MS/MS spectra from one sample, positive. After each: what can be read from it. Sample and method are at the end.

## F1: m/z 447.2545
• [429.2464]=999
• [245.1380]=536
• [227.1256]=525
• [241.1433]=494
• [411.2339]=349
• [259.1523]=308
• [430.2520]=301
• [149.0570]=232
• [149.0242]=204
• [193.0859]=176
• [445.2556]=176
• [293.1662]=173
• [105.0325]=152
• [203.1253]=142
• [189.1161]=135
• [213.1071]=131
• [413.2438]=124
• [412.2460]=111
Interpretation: Tentative composition C22H39O9+. Eluted at 272 s.
Assigned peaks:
  429.2464: C22H37O8+ (H2O lost)
  411.2339: C22H35O7+ (2 H2O lost)
  259.1523: C13H23O5+ (C9H16O4 lost)
  245.1380: C12H21O5+
  241.1433: C13H21O4+
  227.1256: C12H19O4+
  203.1253: C10H19O4+
  193.0859: C11H13O3+
  149.0570: C9H9O2+
  149.0242: C8H5O3+
  105.0325: C7H5O+

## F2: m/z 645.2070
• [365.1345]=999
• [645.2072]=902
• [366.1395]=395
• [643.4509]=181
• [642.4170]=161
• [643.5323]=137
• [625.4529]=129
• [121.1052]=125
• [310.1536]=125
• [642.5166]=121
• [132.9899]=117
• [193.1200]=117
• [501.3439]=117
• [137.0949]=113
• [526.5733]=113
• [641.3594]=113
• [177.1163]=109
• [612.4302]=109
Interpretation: Ion C34H38KO10+, likely [M+K]+ of C34H38O10; structure open. This ion alone may not settle the call. Confidence 0.78. Eluted at 422 s.
Assigned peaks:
  645.2072: precursor
  193.1200: C12H17O2+
  137.0949: C9H13O+
  132.9899: C2H6KO4+

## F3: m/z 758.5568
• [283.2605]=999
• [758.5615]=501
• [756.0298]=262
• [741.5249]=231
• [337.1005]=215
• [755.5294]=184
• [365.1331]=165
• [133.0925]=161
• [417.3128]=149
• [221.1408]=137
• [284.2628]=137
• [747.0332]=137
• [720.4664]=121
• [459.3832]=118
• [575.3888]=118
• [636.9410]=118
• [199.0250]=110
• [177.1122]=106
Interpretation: Tentative composition C38H80NO13+. A better scan would help confirm this. Eluted at 452 s.

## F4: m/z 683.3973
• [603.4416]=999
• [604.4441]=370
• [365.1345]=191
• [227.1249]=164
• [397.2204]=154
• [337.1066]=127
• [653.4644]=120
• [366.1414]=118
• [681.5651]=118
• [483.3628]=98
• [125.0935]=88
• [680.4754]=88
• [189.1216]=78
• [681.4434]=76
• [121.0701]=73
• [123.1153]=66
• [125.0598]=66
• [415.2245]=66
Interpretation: Ion C31H64NaO12S+, likely [M+Na]+ of C31H64O12S; structure open. A better scan would help confirm this. Confidence 0.84. Eluted at 496 s.
Candidates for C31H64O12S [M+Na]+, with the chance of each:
  CCCCCCCCCCCCCCCOCCOCCOCCOCCOCCOCCOCCOCCOS(=O)(=O)O (in silico) (0.15)
  other (0.85)
Assigned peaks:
  603.4416: C31H64NaO9+ (SO3 lost)
  397.2204: C18H37O7S+
  125.0935: C6H14NaO+
  125.0598: C7H9O2+

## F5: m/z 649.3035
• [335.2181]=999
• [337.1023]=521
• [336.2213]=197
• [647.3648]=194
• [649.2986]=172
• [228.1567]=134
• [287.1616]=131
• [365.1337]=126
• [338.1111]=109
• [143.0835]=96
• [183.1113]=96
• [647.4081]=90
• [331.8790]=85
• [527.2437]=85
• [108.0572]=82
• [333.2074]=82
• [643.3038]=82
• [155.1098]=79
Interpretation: Tentative composition C30H49O15+. This ion alone may not settle the call. Confidence 0.76. Eluted at 289 s.
Assigned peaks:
  649.2986: precursor
  527.2437: C26H39O11+ (C4H10O4 lost)
  335.2181: C20H31O4+
  333.2074: C20H29O4+
  287.1616: C18H23O3+
  143.0835: C11H11+

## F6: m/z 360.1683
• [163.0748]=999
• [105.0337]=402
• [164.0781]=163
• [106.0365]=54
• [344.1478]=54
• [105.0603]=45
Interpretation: Tentative composition C16H26NO8+. A better scan would help confirm this. Confidence 0.70. Eluted at 11 s.
Assigned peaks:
  163.0748: C10H11O2+ (C6H15NO6 lost)
  105.0337: C7H5O+

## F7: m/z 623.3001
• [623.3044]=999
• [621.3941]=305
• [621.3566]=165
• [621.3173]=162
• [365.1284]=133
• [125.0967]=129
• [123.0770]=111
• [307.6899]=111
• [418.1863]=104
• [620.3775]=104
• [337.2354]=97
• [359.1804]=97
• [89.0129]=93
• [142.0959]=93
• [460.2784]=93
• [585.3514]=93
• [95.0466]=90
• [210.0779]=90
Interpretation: Tentative composition C30H48NaO12+. This ion alone may not settle the call. Eluted at 304 s.

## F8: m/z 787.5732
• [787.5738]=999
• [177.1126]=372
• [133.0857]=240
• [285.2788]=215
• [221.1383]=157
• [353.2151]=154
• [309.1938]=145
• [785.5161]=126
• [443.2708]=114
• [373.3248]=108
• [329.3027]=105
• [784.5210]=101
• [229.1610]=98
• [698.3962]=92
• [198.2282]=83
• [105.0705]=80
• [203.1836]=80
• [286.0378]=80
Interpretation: Tentative composition C40H83O14+. This ion alone may not settle the call. Confidence 0.79. Eluted at 433 s.
Assigned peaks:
  787.5738: precursor
  373.3248: C22H45O4+
  353.2151: C16H33O8+
  329.3027: C20H41O3+
  285.2788: C18H37O2+
  221.1383: C10H21O5+
  177.1126: C8H17O4+
  133.0857: C6H13O3+
  105.0705: C8H9+

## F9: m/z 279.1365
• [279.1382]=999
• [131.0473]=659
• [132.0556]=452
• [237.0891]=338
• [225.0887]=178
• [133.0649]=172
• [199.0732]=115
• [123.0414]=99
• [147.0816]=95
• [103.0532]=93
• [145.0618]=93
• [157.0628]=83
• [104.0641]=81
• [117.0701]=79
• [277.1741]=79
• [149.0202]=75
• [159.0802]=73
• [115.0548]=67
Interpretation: Tentative composition C19H19O2+. A better scan would help confirm this. Confidence 0.88. Eluted at 274 s.
Candidates, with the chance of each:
  Oc1ccc2cc1Oc1ccc(cc1)CCC=CC=CC2 as [M+H]+ (0.17)
  Oc1ccc2cc1Oc1ccc(cc1)CCC=CC(O)CC2 as [M+H-H2O]+ (0.03)
  other (0.80)
Assigned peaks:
  279.1382: precursor
  237.0891: C16H13O2+ (C3H6 lost)
  225.0887: C15H13O2+ (C4H6 lost)
  199.0732: C13H11O2+ (C6H8 lost)
  159.0802: C11H11O+ (C8H8O lost)
  157.0628: C11H9O+ (C8H10O lost)
  133.0649: C9H9O+ (C10H10O lost)
  131.0473: C9H7O+ (C10H12O lost)
  117.0701: C9H9+ (C10H10O2 lost)
  115.0548: C9H7+ (C10H12O2 lost)
  103.0532: C8H7+ (C11H12O2 lost)

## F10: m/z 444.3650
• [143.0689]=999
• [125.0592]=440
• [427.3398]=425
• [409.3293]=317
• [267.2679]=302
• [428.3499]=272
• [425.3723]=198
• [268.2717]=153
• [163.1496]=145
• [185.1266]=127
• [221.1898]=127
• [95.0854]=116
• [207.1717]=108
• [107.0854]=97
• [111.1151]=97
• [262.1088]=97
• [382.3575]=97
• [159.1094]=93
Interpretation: Ion C25H50NO5+, likely [M+NH4]+ of C25H46O5; structure open. Class: Fatty Acyls. A better scan would help confirm this. Confidence 0.90. Eluted at 498 s.
Assigned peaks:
  427.3398: C25H47O5+ (NH3 lost)
  409.3293: C25H45O4+ (H2O + NH3 lost)
  267.2679: C18H35O+ (C7H15NO4 lost)
  221.1898: C15H25O+
  207.1717: C14H23O+
  143.0689: C7H11O3+
  125.0592: C7H9O2+
  111.1151: C8H15+
  107.0854: C8H11+
  95.0854: C7H11+

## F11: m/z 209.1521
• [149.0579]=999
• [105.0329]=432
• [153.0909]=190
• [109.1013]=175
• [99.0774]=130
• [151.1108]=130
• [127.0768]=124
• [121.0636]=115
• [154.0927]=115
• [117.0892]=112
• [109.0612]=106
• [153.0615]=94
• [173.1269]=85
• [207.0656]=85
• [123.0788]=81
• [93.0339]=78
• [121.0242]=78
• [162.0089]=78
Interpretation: Tentative composition C13H21O2+. A better scan would help confirm this. Much of the strong signal is not assigned to this ion. Eluted at 201 s.

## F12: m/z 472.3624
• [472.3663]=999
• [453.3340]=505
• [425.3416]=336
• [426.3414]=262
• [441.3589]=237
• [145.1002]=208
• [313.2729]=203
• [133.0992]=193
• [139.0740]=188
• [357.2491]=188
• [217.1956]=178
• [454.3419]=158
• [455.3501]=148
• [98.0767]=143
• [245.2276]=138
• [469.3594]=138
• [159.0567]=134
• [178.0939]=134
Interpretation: Tentative composition C24H51NNaO6+. This ion alone may not settle the call. Eluted at 463 s.

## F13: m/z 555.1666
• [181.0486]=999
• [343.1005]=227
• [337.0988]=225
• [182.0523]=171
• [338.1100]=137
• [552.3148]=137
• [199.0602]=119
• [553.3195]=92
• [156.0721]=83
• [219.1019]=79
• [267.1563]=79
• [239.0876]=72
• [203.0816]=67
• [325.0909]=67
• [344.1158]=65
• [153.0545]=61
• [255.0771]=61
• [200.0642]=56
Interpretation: Tentative composition C25H31O14+. Confidence 0.60. Eluted at 161 s.
Assigned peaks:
  343.1005: C15H19O9+
  337.0988: C9H21O13+
  325.0909: C15H17O8+
  267.1563: C15H23O4+
  255.0771: C19H11O+
  239.0876: C12H15O5+
  219.1019: C13H15O3+
  199.0602: C9H11O5+
  181.0486: C9H9O4+
  153.0545: C8H9O3+

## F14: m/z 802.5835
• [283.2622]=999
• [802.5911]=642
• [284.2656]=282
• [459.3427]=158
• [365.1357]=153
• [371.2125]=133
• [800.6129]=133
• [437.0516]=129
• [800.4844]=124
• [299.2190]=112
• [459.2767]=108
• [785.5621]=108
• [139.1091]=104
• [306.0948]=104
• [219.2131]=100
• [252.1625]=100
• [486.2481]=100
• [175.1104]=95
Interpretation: Tentative composition C40H84NO14+. This ion alone may not settle the call. Confidence 0.54. Eluted at 451 s.
Assigned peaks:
  802.5911: precursor
  785.5621: C40H81O14+ (NH3 lost)
  459.2767: C20H43O11+
  306.0948: C15H16NO6+
  299.2190: C17H31O4+
  283.2622: C18H35O2+
  175.1104: C12H15O+
  139.1091: C9H15O+

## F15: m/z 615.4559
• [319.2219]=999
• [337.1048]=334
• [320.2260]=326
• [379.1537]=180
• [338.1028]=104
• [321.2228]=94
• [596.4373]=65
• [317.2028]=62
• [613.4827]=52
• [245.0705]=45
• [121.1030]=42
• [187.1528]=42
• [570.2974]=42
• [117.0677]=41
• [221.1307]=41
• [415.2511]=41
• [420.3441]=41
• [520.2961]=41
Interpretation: Tentative composition C36H64NaO6+. A better scan would help confirm this. Confidence 0.82. Eluted at 384 s.

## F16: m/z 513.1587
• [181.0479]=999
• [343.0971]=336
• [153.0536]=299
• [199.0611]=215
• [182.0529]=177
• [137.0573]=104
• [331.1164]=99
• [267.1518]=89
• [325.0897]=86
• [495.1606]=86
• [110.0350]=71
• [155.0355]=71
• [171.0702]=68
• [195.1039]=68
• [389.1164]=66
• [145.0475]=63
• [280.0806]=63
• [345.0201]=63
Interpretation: Ion C23H29O13+, likely [M+H]+ of C23H28O13; structure open. A better scan would help confirm this. Confidence 0.74. Eluted at 166 s.
Candidates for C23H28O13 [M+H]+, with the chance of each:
  COc1cc(C(=O)OCC2OC(Oc3cc(O)c(OC)c(OC)c3)C(O)C(O)C2O)cc(OC)c1O (0.15)
  COc1cc(O)cc(OC)c1OC1OC(COC(=O)c2c(OC)cc(O)cc2OC)C(O)C(O)C1O (0.07)
  COc1cc(C(=O)OCC2OC(Oc3c(OC)cc(O)cc3OC)C(O)C(O)C2O)cc(OC)c1O (0.03)
  other (0.75)
Assigned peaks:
  389.1164: C20H21O8+ (C3H8O5 lost)
  343.0971: C15H19O9+ (C8H10O4 lost)
  331.1164: C18H19O6+ (C5H10O7 lost)
  325.0897: C15H17O8+ (C8H12O5 lost)
  199.0611: C9H11O5+
  181.0479: C9H9O4+
  153.0536: C8H9O3+
  145.0475: C6H9O4+
  137.0573: C8H9O2+

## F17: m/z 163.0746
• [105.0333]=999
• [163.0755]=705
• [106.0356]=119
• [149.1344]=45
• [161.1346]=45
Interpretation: Ion C10H11O2+, likely [M+H]+ of C10H10O2; structure open. Confidence 0.83. Eluted at 349 s.
Candidates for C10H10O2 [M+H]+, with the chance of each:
  Allyl benzoate, C=CCOC(=O)c1ccccc1 (0.35)
  Benzoylacetone, CC(=O)CC(=O)c1ccccc1 (0.07)
  cyclopropyl benzoate, O=C(OC1CC1)c1ccccc1 (0.06)
  other (0.52)
Assigned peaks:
  163.0755: precursor
  105.0333: C7H5O+ (C3H6O lost)

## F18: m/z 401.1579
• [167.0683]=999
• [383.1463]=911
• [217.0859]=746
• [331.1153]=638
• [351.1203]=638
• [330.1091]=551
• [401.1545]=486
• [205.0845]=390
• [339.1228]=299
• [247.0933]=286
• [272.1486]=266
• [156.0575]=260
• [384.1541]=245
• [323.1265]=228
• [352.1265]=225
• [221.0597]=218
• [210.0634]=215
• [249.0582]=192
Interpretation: Tentative composition C22H25O7+. Confidence 0.87. Eluted at 180 s.
Candidates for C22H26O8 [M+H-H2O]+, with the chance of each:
  syringaresinol, COc1cc(C2OCC3C(c4cc(OC)c(O)c(OC)c4)OCC23)cc(OC)c1O (0.30)
  other (0.70)
Assigned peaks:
  401.1545: precursor
  383.1463: C22H23O6+ (H2O lost)
  351.1203: C21H19O5+ (CH6O2 lost)
  339.1228: C20H19O5+ (C2H6O2 lost)
  331.1153: C18H19O6+ (C4H6O lost)
  323.1265: C20H19O4+ (C2H6O3 lost)
  247.0933: C14H15O4+ (C8H10O3 lost)
  221.0597: C15H9O2+ (C7H16O5 lost)
  217.0859: C13H13O3+ (C9H12O4 lost)
  205.0845: C12H13O3+ (C10H12O4 lost)
  167.0683: C9H11O3+

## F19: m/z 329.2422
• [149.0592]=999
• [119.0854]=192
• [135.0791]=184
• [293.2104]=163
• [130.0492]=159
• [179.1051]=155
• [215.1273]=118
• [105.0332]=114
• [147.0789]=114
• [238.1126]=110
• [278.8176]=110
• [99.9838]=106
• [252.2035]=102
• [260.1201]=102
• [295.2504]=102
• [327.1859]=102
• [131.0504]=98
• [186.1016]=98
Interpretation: Tentatively 5-amino-2-(dodecanoylamino)-5-oxopentanoic acid, CCCCCCCCCCCC(=O)NC(CCC(N)=O)C(=O)O or a related isomer (C17H32N2O4, [M+H]+). A better scan would help confirm this. Confidence 0.51. Eluted at 296 s.
Candidates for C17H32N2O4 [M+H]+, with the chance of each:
  5-amino-2-(dodecanoylamino)-5-oxopentanoic acid, CCCCCCCCCCCC(=O)NC(CCC(N)=O)C(=O)O (0.51)
  other (0.49)
Assigned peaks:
  215.1273: C11H19O4+ (C6H14N2 lost)
  179.1051: C11H15O2+ (C6H18N2O2 lost)
  149.0592: C9H9O2+ (C8H24N2O2 lost)
  147.0789: C10H11O+ (C7H22N2O3 lost)
  135.0791: C9H11O+ (C8H22N2O3 lost)
  130.0492: C5H8NO3+ (C12H25NO lost)
  119.0854: C9H11+
  105.0332: C7H5O+

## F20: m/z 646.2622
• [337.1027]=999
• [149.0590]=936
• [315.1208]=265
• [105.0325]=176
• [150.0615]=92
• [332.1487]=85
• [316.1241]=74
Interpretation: Likely Diethylene glycol dibenzoate, O=C(OCCOCCOC(=O)c1ccccc1)c1ccccc1 (C18H18O5, [2M+NH4]+). This ion alone may not settle the call. Confidence 0.73. Eluted at 325 s.
Assigned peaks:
  332.1487: C18H22NO5+
  315.1208: C18H19O5+
  149.0590: C9H9O2+ (*CCOC(=O)c1ccccc1)
  105.0325: C7H5O+ benzoyl

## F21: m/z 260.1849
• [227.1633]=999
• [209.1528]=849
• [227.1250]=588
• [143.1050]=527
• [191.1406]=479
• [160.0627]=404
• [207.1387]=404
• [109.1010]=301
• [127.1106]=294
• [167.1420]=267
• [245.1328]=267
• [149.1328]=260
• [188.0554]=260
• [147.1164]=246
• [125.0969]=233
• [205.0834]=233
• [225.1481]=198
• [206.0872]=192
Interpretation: Tentative composition C13H26NO4+. Eluted at 170 s.

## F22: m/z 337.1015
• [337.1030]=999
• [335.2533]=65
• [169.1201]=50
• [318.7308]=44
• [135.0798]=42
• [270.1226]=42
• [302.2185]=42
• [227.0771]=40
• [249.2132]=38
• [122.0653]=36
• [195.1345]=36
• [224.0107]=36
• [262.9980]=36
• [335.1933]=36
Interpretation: Tentative composition C18H18NaO5+. This ion alone may not settle the call. Eluted at 412 s.

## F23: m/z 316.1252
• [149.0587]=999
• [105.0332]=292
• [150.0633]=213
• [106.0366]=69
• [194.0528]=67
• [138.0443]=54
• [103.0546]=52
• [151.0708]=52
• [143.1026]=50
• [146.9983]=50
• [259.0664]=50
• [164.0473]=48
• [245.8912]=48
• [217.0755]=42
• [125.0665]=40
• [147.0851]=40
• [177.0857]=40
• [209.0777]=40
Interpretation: Likely Diethylene glycol dibenzoate, O=C(OCCOCCOC(=O)c1ccccc1)c1ccccc1 (C18H18O5, [M+H]+). What was isolated is the M+1 isotope of that ion. Confidence 0.72. Eluted at 92 s.

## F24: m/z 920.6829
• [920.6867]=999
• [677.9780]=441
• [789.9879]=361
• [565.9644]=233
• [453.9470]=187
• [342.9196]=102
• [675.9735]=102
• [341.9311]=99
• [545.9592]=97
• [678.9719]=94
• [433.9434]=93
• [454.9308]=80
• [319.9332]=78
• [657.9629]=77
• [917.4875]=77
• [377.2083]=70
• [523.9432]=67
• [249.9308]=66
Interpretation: Tentative composition C46H96NO16+. What was isolated is the M+2 isotope of that ion. Eluted at 469 s.

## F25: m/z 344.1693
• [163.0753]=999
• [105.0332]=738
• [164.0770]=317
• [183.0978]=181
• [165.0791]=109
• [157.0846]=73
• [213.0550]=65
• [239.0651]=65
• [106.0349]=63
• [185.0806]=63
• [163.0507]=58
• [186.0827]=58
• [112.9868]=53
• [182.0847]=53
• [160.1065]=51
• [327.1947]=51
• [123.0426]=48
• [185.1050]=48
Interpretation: Tentative composition C16H26NO7+. Confidence 0.81. Eluted at 78 s.
Assigned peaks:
  213.0550: C13H9O3+ (C3H17NO4 lost)
  185.0806: C9H13O4+ (C7H13NO3 lost)
  163.0753: C10H11O2+ (C6H15NO5 lost)
  157.0846: C8H13O3+ (C8H13NO4 lost)
  123.0426: C7H7O2+
  112.9868: C4HO4+
  105.0332: C7H5O+

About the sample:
Organism or sample type: Homo sapiens
MS platform: maXis
Preparation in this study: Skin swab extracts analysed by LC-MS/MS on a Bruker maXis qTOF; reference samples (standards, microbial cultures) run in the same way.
Material: skin swab
Data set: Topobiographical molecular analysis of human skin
